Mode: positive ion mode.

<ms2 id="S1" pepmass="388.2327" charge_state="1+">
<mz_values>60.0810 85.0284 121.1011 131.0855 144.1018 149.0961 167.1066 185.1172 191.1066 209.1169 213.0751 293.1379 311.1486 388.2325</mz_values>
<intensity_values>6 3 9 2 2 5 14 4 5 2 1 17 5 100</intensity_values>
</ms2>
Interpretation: Tentatively the lipid CAR 12:2;O3 (C19H33NO7, [M+H]+). Confidence 0.56. RT 606 s.
Fragment ions: 388.2325: C19H34NO7+ precursor | 311.1486: C16H23O6+ (C3H11NO lost) | 293.1379: C16H21O5+ (C3H13NO2 lost) | 213.0751: C10H13O5+ (C9H21NO2 lost) | 209.1169: C12H17O3+ (C7H17NO4 lost) | 191.1066: C12H15O2+ (C7H19NO5 lost) | 185.1172: C10H17O3+ | 167.1066: C10H15O2+ | 149.0961: C10H13O+ | 144.1018: C7H14NO2+ | 131.0855: C10H11+ | 121.1011: C9H13+ | 85.0284: C4H5O2+ | 60.0810: C3H10N+

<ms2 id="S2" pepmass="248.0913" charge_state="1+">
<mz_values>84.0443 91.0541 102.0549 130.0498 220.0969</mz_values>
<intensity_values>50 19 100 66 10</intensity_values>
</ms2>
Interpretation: Tentatively N-Phenylacetylglutamic acid, O=C(O)CCC(NC(=O)Cc1ccccc1)C(=O)O (C13H15NO5, [M+H-H2O]+). Likely class: Carboxylic acids and derivatives. Confidence 0.52. RT 597 s.
Fragment ions: 220.0969: C12H14NO3+ (CO lost) | 130.0498: C5H8NO3+ (C8H6O lost) | 102.0549: C4H8NO2+ (C9H6O2 lost) | 91.0541: C7H7+ (C6H7NO4 lost) | 84.0443: C4H6NO+ (C9H8O3 lost)
Chance of each structure for C13H15NO5 [M+H-H2O]+: N-Phenylacetylglutamic acid, O=C(O)CCC(NC(=O)Cc1ccccc1)C(=O)O: 52% | 2-(2-Phenylacetoxy)propionylglycine, CCC(=O)NC(OC(=O)Cc1ccccc1)C(=O)O: 3% | other: 45%

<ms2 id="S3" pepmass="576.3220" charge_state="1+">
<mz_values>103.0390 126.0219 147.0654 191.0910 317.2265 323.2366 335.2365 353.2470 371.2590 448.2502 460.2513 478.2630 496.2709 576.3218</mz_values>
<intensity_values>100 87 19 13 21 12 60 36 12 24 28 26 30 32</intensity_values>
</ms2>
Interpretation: Best ion formula, uncertain: C24H50NO14+. A better scan would help confirm this. RT 595 s.

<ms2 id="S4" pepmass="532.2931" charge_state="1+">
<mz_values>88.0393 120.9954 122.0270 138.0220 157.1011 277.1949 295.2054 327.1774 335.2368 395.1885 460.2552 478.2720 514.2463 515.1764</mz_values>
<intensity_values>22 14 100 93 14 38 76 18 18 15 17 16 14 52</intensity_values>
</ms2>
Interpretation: Ion C26H46NO8S+, likely [M+H]+ of C26H45NO8S; structure open. A better scan would help confirm this. Confidence 0.85. RT 609 s.
Fragment ions: 335.2368: C24H31O+ (C2H15NO7S lost) | 277.1949: C21H25+ | 157.1011: C12H13+ | 138.0220: C3H8NO3S+ | 122.0270: C3H8NO2S+ | 120.9954: C3H5O3S+ | 88.0393: C3H6NO2+
Chance of each structure for C26H45NO8S [M+H]+: CC(CCC(=O)NCCS(=O)(=O)O)C1CCC2C3C(O)CC4C(O)C(O)CCC4(C)C3CC(O)C12C: 7% | CC(CCC(=O)NCCS(=O)(=O)O)C1CCC2(O)C3C(O)CC4CC(O)CC(O)C4(C)C3CCC12C: 4% | other: 89%

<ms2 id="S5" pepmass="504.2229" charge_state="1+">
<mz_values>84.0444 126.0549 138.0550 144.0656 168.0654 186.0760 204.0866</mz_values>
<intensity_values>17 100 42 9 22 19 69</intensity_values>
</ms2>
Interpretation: Best ion formula, uncertain: C26H34NO9+. Confidence 0.68. RT 608 s.
Fragment ions: 204.0866: C8H14NO5+ | 186.0760: C8H12NO4+ | 168.0654: C8H10NO3+ | 144.0656: C6H10NO3+ | 138.0550: C7H8NO2+ | 126.0549: C6H8NO2+ | 84.0444: C4H6NO+

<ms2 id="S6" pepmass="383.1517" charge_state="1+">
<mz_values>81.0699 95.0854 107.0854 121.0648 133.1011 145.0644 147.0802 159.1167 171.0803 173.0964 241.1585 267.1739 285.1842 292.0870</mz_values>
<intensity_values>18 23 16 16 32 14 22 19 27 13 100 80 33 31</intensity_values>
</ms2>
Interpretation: Low-mass fragments fit 159.1167 C12H15+, 133.1011 C10H13+, 121.0648 C8H9O+, 107.0854 C8H11+, 95.0854 C7H11+, 81.0699 C6H9+. No confident formula. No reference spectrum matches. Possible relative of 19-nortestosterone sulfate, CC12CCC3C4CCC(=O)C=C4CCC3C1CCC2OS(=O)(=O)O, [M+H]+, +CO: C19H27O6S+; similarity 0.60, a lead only. RT 611 s.

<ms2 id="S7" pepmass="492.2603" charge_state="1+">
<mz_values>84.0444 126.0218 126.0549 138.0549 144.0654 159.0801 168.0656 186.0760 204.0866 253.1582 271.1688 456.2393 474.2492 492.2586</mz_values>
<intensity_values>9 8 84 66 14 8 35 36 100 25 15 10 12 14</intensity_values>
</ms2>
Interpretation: Best ion formula, uncertain: C26H38NO8+. Confidence 0.55. RT 599 s.
Fragment ions: 492.2586: C26H38NO8+ precursor | 474.2492: C26H36NO7+ (H2O lost) | 456.2393: C26H34NO6+ (2 H2O lost) | 271.1688: C18H23O2+ | 253.1582: C18H21O+ | 204.0866: C8H14NO5+ | 186.0760: C8H12NO4+ | 168.0656: C8H10NO3+ | 159.0801: C11H11O+ | 144.0654: C6H10NO3+ | 138.0549: C7H8NO2+ | 126.0549: C6H8NO2+ | 84.0444: C4H6NO+

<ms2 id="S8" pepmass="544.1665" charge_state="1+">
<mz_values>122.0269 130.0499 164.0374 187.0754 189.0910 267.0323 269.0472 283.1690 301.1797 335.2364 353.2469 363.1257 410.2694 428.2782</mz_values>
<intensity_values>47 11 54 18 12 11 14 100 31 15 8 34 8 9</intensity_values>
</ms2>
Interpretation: Low-mass fragments fit 130.0499 C5H8NO3+. No confident formula. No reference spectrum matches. RT 611 s.

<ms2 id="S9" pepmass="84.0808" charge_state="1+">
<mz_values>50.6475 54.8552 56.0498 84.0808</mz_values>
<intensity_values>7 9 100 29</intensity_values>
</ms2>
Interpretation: Ion C5H10N+, likely [M+H]+ of C5H9N; structure open. A better scan would help confirm this. Confidence 0.78. RT 595 s.
Fragment ions: 84.0808: C5H10N+ precursor | 56.0498: C3H6N+ (C2H4 lost)

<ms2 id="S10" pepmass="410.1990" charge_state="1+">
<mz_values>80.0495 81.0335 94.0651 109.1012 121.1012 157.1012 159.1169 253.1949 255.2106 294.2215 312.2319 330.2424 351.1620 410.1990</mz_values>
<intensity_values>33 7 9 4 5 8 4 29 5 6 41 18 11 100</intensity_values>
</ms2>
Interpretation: Best ion formula, uncertain: C21H32NO5S+. This ion alone may not settle the call. Confidence 0.86. RT 608 s.
Fragment ions: 410.1990: C21H32NO5S+ precursor | 351.1620: C19H27O4S+ (C2H5NO lost) | 330.2424: C21H32NO2+ (SO3 lost) | 312.2319: C21H30NO+ (H2O4S lost) | 255.2106: C19H27+ (C2H5NO5S lost) | 253.1949: C19H25+ (C2H7NO5S lost) | 159.1169: C12H15+ | 157.1012: C12H13+ | 121.1012: C9H13+ | 109.1012: C8H13+ | 94.0651: C6H8N+ | 81.0335: C5H5O+ | 80.0495: C5H6N+

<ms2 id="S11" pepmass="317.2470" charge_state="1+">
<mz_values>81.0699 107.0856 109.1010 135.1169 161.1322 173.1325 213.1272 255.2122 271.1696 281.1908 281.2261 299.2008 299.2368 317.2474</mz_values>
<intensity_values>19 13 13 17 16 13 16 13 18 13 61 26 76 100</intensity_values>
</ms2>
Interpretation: [M+H]+ of C21H32O2; a weak lead is pregnenolone, CC(=O)C1CCC2C3CC=C4CC(O)CCC4(C)C3CCC12C or something close to it. Likely class: Steroids and steroid derivatives. Confidence 0.62. RT 600 s.
Fragment ions: 317.2474: C21H33O2+ precursor | 299.2368: C21H31O+ (H2O lost) | 281.2261: C21H29+ (2 H2O lost) | 173.1325: C13H17+ (C8H16O2 lost) | 161.1322: C12H17+ (C9H16O2 lost) | 135.1169: C10H15+ (C11H18O2 lost) | 109.1010: C8H13+ | 107.0856: C8H11+ | 81.0699: C6H9+
Chance of each structure for C21H32O2 [M+H]+: pregnenolone, CC(=O)C1CCC2C3CC=C4CC(O)CCC4(C)C3CCC12C: 24% | CC(=O)C1CCC2C3CC=C4CCCC(O)C4(C)C3CCC12C: 5% | other: 71%

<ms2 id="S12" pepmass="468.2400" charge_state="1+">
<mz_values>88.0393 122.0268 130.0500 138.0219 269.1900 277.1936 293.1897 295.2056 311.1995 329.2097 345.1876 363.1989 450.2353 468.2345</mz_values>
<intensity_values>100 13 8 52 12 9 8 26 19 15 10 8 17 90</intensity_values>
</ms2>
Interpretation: Low-mass fragments fit 130.0500 C5H8NO3+, 88.0393 C3H6NO2+. Ranked ion formulas (unconfirmed): C24H38NO6S+ 0.25. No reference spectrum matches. RT 605 s.

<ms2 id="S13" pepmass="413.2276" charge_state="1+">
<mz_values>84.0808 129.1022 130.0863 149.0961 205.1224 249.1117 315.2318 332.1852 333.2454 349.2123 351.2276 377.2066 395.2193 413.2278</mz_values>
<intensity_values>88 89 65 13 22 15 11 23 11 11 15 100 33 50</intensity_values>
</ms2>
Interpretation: Ion C20H33N2O7+, likely [M+H]+ of C20H32N2O7; structure open. Confidence 0.87. RT 593 s.
Fragment ions: 413.2278: C20H33N2O7+ precursor | 377.2066: C20H29N2O5+ (2 H2O lost) | 351.2276: C19H31N2O4+ (CH2O3 lost) | 349.2123: C19H29N2O4+ (CH2O2 + H2O lost) | 332.1852: C19H26NO4+ (CH7NO3 lost) | 249.1117: C14H17O4+ (C6H16N2O3 lost) | 205.1224: C13H17O2+ | 149.0961: C10H13O+ | 130.0863: C6H12NO2+ | 129.1022: C6H13N2O+ | 84.0808: C5H10N+
Chance of each structure for C20H32N2O7 [M+H]+: Cc1c(CCCC(C)O)oc(CCC(=O)NC(CCCCN)C(=O)O)c1C(=O)O (in silico): 13% | other: 87%

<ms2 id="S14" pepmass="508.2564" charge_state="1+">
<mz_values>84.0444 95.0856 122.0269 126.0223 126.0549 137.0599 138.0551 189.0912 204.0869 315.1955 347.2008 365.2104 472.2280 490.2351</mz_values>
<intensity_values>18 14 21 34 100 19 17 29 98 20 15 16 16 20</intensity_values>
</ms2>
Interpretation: Low-mass fragments fit 138.0551 C7H8NO2+, 137.0599 C8H9O2+, 126.0549 C6H8NO2+, 95.0856 C7H11+, 84.0444 C4H6NO+. Often a marker: 84.0444 (glutamate or glutamine fragment); isomers are possible. No confident formula. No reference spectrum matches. RT 609 s.

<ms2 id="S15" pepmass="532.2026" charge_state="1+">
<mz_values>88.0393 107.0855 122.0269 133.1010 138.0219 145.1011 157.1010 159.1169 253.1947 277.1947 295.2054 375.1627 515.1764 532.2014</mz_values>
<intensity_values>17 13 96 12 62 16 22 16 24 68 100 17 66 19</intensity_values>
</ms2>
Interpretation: Neutral losses: NH3 to 515.1764. Low-mass fragments fit 159.1169 C12H15+, 157.1010 C12H13+, 145.1011 C11H13+, 133.1010 C10H13+, 107.0855 C8H11+, 88.0393 C3H6NO2+. Ranked ion formulas (unconfirmed): C24H38NO8S2+ 0.29. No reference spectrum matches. RT 610 s.

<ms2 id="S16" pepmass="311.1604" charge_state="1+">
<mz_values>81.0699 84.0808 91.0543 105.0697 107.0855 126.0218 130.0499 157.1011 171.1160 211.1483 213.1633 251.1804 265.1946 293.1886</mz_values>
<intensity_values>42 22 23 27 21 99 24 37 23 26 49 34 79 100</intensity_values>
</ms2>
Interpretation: Low-mass fragments fit 171.1160 C13H15+, 157.1011 C12H13+, 130.0499 C5H8NO3+, 107.0855 C8H11+, 105.0697 C8H9+, 91.0543 C7H7+, 84.0808 C5H10N+, 81.0699 C6H9+. Often a marker: 91.0543 (benzyl or tropylium), 84.0808 (lysine or pipecolate immonium); isomers are possible. No confident formula. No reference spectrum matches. RT 596 s.

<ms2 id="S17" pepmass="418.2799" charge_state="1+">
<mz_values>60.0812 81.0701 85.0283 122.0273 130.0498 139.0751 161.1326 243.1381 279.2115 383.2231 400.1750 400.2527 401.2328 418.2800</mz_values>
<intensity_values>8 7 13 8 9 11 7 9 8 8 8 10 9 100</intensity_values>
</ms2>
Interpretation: Low-mass fragments fit 161.1326 C12H17+, 130.0498 C5H8NO3+, 85.0283 C4H5O2+, 81.0701 C6H9+, 60.0812 C3H10N+. Often a marker: 85.0283 (the acylcarnitine marker); isomers are possible. No confident formula. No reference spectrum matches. RT 608 s.

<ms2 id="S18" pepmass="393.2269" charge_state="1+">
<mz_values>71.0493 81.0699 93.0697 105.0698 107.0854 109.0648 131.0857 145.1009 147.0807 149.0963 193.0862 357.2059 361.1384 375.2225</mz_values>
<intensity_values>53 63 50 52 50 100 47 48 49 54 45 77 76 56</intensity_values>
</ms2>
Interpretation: Ion C22H33O6+, likely [M+H]+ of C22H32O6; structure open. Confidence 0.82. RT 593 s.
Fragment ions: 357.2059: C22H29O4+ (2 H2O lost) | 193.0862: C11H13O3+ | 149.0963: C10H13O+ | 147.0807: C10H11O+ | 145.1009: C11H13+ | 131.0857: C10H11+ | 109.0648: C7H9O+ | 107.0854: C8H11+ | 105.0698: C8H9+ | 93.0697: C7H9+ | 81.0699: C6H9+ | 71.0493: C4H7O+

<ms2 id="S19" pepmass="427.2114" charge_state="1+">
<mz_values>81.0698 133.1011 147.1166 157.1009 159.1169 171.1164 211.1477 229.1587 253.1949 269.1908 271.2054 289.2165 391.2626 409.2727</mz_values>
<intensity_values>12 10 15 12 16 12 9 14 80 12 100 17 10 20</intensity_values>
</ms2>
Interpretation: Best ion formula, uncertain: C25H31O6+. Confidence 0.55. RT 610 s.
Fragment ions: 271.2054: C19H27O+ (C6H4O5 lost) | 269.1908: C19H25O+ (C6H6O5 lost) | 253.1949: C19H25+ (C6H6O6 lost) | 229.1587: C16H21O+ (C9H10O5 lost) | 211.1477: C16H19+ | 171.1164: C13H15+ | 159.1169: C12H15+ | 157.1009: C12H13+ | 147.1166: C11H15+ | 133.1011: C10H13+ | 81.0698: C6H9+

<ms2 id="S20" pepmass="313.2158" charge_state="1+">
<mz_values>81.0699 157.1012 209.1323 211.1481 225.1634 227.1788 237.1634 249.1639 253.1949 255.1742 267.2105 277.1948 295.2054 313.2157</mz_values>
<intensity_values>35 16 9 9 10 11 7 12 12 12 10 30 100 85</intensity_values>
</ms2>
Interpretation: The ion is C21H29O2+. A better scan would help confirm this. Confidence 0.98. RT 608 s.
Fragment ions: 313.2157: C21H29O2+ precursor | 295.2054: C21H27O+ (H2O lost) | 277.1948: C21H25+ (2 H2O lost) | 267.2105: C20H27+ (CH2O2 lost) | 255.1742: C18H23O+ (C3H6O lost) | 253.1949: C19H25+ (C2H4O2 lost) | 249.1639: C19H21+ (C2H8O2 lost) | 237.1634: C18H21+ (C3H8O2 lost) | 227.1788: C17H23+ (C4H6O2 lost) | 225.1634: C17H21+ (C4H8O2 lost) | 211.1481: C16H19+ (C5H10O2 lost) | 209.1323: C16H17+ (C5H12O2 lost) | 157.1012: C12H13+ (C9H16O2 lost) | 81.0699: C6H9+

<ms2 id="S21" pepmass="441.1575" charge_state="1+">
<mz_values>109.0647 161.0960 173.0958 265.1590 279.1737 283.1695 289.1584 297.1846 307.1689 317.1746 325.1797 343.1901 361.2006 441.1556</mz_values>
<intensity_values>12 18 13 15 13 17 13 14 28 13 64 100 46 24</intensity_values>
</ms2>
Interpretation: Ion C21H29O8S+, likely [M+H]+ of C21H28O8S; structure open. Confidence 0.79. RT 594 s.
Fragment ions: 441.1556: C21H29O8S+ precursor | 361.2006: C21H29O5+ (SO3 lost) | 343.1901: C21H27O4+ (H2O4S lost) | 317.1746: C19H25O4+ (C2H4O4S lost) | 297.1846: C20H25O2+ (CH4O6S lost) | 283.1695: C19H23O2+ (C2H6O6S lost) | 279.1737: C20H23O+ (CH6O7S lost) | 265.1590: C19H21O+ (C2H8O7S lost) | 173.0958: C12H13O+ | 161.0960: C11H13O+ | 109.0647: C7H9O+
Chance of each structure for C21H28O8S [M+H]+: Cortisone sulfate, CC12CCC(=O)C=C1CCC1C2C(=O)CC2(C)C1CCC2(O)C(=O)COS(=O)(=O)O: 39% | CC12CCC(=O)C=C1CCC1C2C(O)CC2(C=O)C(C(=O)COS(=O)(=O)O)CCC12: 15% | CC12C=CC(=O)C=C1CCC1C2C(O)CC2(C)C1CCC2(OS(=O)(=O)O)C(=O)CO: 4% | other: 42%

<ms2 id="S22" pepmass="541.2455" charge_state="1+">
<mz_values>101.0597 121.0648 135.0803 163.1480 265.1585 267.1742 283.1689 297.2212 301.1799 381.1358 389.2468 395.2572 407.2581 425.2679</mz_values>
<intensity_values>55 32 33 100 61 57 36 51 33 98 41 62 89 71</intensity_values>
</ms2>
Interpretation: Low-mass fragments fit 163.1480 C12H19+, 135.0803 C9H11O+, 121.0648 C8H9O+, 101.0597 C5H9O2+. No confident formula. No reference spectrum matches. RT 606 s.

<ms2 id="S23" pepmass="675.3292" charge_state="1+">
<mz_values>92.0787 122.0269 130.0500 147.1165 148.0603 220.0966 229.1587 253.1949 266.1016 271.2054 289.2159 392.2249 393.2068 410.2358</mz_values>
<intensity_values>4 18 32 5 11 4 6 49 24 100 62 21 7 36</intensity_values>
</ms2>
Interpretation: Low-mass fragments fit 148.0603 C5H10NO4+, 147.1165 C11H15+, 130.0500 C5H8NO3+. No confident formula. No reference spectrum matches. RT 598 s.

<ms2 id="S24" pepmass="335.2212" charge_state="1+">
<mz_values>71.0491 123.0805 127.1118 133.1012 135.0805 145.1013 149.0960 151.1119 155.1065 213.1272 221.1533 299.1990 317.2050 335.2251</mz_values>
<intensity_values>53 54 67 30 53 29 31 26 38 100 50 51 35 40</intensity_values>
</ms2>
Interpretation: The ion is C20H31O4+. Confidence 1.00. RT 596 s.
Fragment ions: 335.2251: C20H31O4+ precursor | 221.1533: C14H21O2+ (C6H10O2 lost) | 155.1065: C9H15O2+ (C11H16O2 lost) | 151.1119: C10H15O+ (C10H16O3 lost) | 149.0960: C10H13O+ (C10H18O3 lost) | 145.1013: C11H13+ (C9H18O4 lost) | 135.0805: C9H11O+ | 133.1012: C10H13+ | 127.1118: C8H15O+ | 123.0805: C8H11O+ | 71.0491: C4H7O+

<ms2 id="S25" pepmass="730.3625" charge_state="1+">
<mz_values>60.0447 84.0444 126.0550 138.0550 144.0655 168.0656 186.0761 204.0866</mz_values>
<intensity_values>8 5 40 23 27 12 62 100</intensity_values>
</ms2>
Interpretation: Best ion formula, uncertain: C35H56NO15+. Confidence 0.81. RT 607 s.
Fragment ions: 204.0866: C8H14NO5+ | 186.0761: C8H12NO4+ | 168.0656: C8H10NO3+ | 144.0655: C6H10NO3+ | 138.0550: C7H8NO2+ | 126.0550: C6H8NO2+ | 84.0444: C4H6NO+ | 60.0447: C2H6NO+

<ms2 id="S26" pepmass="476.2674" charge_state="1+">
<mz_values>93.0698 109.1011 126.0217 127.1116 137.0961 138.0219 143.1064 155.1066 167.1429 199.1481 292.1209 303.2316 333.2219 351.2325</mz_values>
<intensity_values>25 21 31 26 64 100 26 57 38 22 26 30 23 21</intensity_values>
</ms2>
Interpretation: Low-mass fragments fit 167.1429 C11H19O+, 155.1066 C9H15O2+, 143.1064 C8H15O2+, 137.0961 C9H13O+, 127.1116 C8H15O+, 109.1011 C8H13+, 93.0698 C7H9+. No confident formula. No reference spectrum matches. RT 599 s.

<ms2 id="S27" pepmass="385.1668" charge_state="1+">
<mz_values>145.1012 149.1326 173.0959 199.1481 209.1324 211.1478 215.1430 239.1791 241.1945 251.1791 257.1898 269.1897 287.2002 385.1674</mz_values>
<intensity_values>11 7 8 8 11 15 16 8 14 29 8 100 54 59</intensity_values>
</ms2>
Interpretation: Ion C19H29O6S+, likely [M+H]+ of C19H28O6S; structure open. RT 595 s.

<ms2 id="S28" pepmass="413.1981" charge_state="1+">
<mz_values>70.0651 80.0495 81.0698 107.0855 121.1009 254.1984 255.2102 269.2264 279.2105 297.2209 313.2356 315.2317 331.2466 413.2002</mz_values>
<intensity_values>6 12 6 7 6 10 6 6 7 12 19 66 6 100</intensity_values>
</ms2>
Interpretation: Best ion formula, uncertain: C21H33O6S+. Confidence 0.55. RT 610 s.
Fragment ions: 413.2002: C21H33O6S+ precursor | 315.2317: C21H31O2+ (H2O4S lost) | 269.2264: C20H29+ (CH4O6S lost) | 255.2102: C19H27+ (C2H6O6S lost) | 121.1009: C9H13+ | 107.0855: C8H11+ | 81.0698: C6H9+

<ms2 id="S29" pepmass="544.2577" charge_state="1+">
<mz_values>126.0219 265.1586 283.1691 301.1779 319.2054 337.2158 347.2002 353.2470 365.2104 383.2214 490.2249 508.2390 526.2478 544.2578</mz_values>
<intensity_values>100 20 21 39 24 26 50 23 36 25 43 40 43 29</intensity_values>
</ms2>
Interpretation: Best ion formula, uncertain: C26H42NO9S+. Confidence 0.86. RT 599 s.
Fragment ions: 544.2578: C26H42NO9S+ precursor | 526.2478: C26H40NO8S+ (H2O lost) | 490.2249: C26H36NO6S+ (3 H2O lost) | 383.2214: C24H31O4+ (C2H11NO5S lost) | 365.2104: C24H29O3+ (C2H13NO6S lost) | 353.2470: C24H33O2+ (C2H9NO7S lost) | 347.2002: C24H27O2+ (C2H15NO7S lost) | 337.2158: C23H29O2+ | 319.2054: C23H27O+ | 283.1691: C19H23O2+ | 265.1586: C19H21O+ | 126.0219: C2H8NO3S+

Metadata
Source: Homo sapiens
Material: meconium
Method: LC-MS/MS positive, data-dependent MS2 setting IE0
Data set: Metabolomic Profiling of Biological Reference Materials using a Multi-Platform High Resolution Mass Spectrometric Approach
